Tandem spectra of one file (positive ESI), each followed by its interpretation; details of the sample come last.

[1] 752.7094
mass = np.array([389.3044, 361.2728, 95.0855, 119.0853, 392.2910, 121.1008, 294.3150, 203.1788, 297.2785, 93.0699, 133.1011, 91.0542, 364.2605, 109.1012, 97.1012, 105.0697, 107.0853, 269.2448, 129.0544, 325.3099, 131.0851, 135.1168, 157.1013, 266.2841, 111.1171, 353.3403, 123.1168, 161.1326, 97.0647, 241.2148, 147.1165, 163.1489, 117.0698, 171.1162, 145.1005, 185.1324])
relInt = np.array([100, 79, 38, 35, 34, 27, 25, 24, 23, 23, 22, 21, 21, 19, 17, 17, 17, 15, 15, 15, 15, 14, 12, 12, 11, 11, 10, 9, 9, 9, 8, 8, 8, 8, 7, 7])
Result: Ion formula probably C47H94NO5+. This scan alone may not settle the call. RT = 67.6 min

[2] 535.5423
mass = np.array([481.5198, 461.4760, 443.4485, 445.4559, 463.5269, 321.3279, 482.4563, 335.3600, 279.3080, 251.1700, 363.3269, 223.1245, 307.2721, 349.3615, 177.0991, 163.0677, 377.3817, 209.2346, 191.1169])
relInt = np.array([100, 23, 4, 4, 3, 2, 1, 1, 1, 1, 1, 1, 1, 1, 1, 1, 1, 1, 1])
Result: Ion formula probably C36H71O2+. This ion alone may not settle the call. Some main peaks are unassigned, so the spectrum may be mixed. RT = 67.6 min

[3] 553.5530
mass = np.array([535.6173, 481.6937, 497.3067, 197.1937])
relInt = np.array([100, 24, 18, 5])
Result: Reads as inorganic or metal-containing ion. RT = 67.6 min

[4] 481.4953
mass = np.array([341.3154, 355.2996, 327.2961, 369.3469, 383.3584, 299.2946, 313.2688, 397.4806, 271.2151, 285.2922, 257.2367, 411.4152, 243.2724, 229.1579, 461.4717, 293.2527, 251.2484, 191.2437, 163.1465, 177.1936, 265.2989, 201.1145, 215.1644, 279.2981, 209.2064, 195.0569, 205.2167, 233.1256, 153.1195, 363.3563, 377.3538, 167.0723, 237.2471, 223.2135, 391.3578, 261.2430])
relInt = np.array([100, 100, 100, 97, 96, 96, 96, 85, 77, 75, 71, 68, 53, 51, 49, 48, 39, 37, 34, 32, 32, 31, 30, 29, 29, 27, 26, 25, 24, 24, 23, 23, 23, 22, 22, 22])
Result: Ion formula probably C32H65O2+. This scan alone may not settle the call. Some main peaks are unassigned, so the spectrum may be mixed. RT = 67.6 min

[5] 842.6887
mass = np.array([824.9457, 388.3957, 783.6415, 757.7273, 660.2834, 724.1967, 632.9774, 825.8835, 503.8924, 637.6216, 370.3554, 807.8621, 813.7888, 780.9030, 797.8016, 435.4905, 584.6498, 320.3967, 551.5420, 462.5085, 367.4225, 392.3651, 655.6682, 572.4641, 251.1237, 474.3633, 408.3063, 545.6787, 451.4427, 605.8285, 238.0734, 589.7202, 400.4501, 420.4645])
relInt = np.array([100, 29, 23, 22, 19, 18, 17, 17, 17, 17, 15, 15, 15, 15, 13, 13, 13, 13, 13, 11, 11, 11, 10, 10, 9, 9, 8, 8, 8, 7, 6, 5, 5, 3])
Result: Ion formula probably C49H95NO7P+. What was isolated is the M+2 isotope of that ion. RT = 67.6 min

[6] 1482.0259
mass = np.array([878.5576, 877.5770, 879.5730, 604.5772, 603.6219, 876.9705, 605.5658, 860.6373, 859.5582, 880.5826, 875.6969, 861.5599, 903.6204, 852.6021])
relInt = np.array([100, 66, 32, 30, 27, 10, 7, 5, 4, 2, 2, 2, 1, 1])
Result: Ion formula probably C81H150NaO17P2+. What was isolated is the M+2 isotope of that ion. RT = 67.7 min

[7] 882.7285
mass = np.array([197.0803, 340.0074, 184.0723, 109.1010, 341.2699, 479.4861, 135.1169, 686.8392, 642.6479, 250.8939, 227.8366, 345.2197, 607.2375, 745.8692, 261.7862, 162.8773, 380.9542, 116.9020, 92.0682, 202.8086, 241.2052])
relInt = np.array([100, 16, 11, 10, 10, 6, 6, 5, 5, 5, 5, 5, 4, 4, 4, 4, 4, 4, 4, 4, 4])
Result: [M+NH4]+ of C59H92O4; a weak lead is Ubiquinol, COc1c(O)c(C)c(CC=C(C)CCC=C(C)CCC=C(C)CCC=C(C)CCC=C(C)CCC=C(C)CCC=C(C)CCC=C(C)CCC=C(C)CCC=C(C)C)c(O)c1OC or something close to it. Likely class: Prenol lipids. RT = 67.7 min.
Structure candidates for C59H92O4 [M+NH4]+, most likely first: Ubiquinol, COc1c(O)c(C)c(CC=C(C)CCC=C(C)CCC=C(C)CCC=C(C)CCC=C(C)CCC=C(C)CCC=C(C)CCC=C(C)CCC=C(C)CCC=C(C)C)c(O)c1OC, p=0.32; not listed, p=0.68

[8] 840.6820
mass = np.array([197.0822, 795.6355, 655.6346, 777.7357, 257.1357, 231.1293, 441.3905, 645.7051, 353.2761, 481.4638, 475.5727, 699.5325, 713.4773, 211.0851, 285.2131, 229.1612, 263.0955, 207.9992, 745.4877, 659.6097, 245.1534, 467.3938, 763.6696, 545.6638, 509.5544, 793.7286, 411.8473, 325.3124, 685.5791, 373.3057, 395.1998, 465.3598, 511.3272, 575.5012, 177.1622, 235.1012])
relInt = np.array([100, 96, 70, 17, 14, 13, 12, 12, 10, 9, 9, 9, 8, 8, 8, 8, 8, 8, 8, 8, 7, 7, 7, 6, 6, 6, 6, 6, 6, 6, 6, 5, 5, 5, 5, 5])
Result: Ion formula probably C49H95NO7P+. This scan alone may not settle the call. RT = 67.7 min

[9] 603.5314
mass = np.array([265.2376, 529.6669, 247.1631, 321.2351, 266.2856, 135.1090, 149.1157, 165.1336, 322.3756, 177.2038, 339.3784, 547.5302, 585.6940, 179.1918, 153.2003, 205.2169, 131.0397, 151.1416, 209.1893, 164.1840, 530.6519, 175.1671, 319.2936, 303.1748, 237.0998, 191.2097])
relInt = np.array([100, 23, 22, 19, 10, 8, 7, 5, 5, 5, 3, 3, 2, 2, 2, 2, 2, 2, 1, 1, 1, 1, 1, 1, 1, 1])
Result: The ion is C39H71O4+. This scan alone may not settle the call. RT = 67.8 min

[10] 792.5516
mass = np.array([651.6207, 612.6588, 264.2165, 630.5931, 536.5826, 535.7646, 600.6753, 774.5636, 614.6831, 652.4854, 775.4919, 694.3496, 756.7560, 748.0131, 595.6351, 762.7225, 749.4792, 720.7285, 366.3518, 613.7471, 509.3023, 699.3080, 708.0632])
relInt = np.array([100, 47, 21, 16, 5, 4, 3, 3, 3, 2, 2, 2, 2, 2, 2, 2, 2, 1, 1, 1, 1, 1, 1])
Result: Ion formula probably C45H79NO8P+. This scan alone may not settle the call. Some main peaks are unassigned, so the spectrum may be mixed. RT = 67.8 min

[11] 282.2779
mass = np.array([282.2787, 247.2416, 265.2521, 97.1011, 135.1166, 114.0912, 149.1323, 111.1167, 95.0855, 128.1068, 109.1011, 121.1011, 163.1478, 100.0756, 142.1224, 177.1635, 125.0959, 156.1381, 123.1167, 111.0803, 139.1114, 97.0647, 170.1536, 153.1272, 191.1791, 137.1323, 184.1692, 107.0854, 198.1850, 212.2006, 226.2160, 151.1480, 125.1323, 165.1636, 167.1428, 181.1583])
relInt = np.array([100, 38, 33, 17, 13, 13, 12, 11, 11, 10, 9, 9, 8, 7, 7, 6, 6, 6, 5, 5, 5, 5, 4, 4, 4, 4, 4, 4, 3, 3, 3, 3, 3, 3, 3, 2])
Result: A weak lead: FA 18:1 amide, C18H35NO, [M+H]+. RT = 67.9 min

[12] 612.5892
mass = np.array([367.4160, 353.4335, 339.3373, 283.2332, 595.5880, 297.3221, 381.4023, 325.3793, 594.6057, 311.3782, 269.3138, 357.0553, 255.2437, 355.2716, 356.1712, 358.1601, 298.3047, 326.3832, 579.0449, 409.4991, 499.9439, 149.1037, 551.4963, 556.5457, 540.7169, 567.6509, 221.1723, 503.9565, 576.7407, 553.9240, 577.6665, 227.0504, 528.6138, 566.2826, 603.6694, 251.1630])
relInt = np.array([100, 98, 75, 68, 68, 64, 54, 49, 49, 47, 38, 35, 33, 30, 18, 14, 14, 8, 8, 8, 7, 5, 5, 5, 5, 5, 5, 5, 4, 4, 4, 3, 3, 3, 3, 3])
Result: Ion formula probably C38H78NO4+. This scan alone may not settle the call. Some main peaks are unassigned, so the spectrum may be mixed. RT = 67.9 min

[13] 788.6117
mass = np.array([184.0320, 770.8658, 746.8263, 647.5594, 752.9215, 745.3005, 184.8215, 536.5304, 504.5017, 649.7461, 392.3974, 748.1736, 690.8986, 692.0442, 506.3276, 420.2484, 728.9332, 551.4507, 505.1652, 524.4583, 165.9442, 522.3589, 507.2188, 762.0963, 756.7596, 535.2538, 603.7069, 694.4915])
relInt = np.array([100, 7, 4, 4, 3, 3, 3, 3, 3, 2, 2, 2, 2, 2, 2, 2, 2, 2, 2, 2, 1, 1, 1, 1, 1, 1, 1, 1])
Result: Ion formula probably C44H87NO8P+. RT = 68.0 min

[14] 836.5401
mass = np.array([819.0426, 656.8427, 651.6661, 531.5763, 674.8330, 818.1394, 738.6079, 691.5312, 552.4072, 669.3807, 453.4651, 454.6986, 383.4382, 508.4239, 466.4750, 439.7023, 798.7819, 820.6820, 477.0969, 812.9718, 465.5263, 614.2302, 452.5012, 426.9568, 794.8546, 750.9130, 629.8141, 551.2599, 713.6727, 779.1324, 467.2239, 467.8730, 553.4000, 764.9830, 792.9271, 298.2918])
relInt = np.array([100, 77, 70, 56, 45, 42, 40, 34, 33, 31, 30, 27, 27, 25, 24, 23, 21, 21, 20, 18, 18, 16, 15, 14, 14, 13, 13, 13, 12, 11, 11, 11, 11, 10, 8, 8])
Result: Ion formula probably C46H79NO10P+. RT = 68.0 min

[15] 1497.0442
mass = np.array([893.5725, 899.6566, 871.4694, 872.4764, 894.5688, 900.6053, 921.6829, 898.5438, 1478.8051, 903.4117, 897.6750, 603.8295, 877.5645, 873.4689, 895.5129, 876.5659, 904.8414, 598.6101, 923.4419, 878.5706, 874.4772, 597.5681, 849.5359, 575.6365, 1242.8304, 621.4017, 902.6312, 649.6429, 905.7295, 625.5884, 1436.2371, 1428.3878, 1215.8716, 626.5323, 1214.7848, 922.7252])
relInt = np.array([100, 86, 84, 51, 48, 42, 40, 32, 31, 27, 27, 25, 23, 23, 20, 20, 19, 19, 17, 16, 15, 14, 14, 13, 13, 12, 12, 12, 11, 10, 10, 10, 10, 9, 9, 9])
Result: Ion formula probably C81H153NNaO17P2+. This ion alone may not settle the call. Some main peaks are unassigned, so the spectrum may be mixed. RT = 68.1 min

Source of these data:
Species: Mus musculus
Acquired on: LTQ Orbitrap Velos
Sample: material: brain cortex; treatment: mock (PBS); strain: C57BL/6J; extract: MPLEx chloroform/methanol, lipid phase; method: LC-MS/MS lipidomics, positive mode, C18 150 mm; time: 1 days
Study: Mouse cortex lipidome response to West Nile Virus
Keywords: omics, lipidomics, WNV
